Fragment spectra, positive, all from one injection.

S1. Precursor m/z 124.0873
82.053,21
83.056,3
83.061,6 C4H7N2+ (loss of C2H3N)
84.045,4
107.061,1 C6H7N2+ (loss of NH3)
124.087,100 precursor
Interpretation: Ion C6H10N3+, likely [M+H]+ of C6H9N3; structure open. tR 6.7 min.

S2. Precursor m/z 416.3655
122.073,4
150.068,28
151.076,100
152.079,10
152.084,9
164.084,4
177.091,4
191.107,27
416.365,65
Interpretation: By mass alone: 151.076 C9H11O2+. Formula candidates: C24H51NO2P+ (score 0.16, explains 86%). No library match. tR 6.7 min.

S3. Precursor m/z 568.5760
60.045,6 C2H6NO+
281.295,32 C18H37N2+
282.279,100 C18H36NO+
283.283,21
299.306,22 C18H39N2O+
300.309,5
537.538,9 C34H69N2O2+ (loss of CH5N)
538.541,4
Interpretation: Best ion formula, uncertain: C35H74N3O2+. A better scan would help confirm this. tR 6.7 min.
Candidates for C35H70N2O2 [M+NH4]+, with the chance of each: 0.32 N-[2-(hexadecanoylamino)ethyl]heptadecanamide, CCCCCCCCCCCCCCCCC(=O)NCCNC(=O)CCCCCCCCCCCCCCC; 0.68 none of these

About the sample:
Organism: Mus musculus
Instrument: Q-Exactive
Sample: material: feces
Dataset: assorted dataset
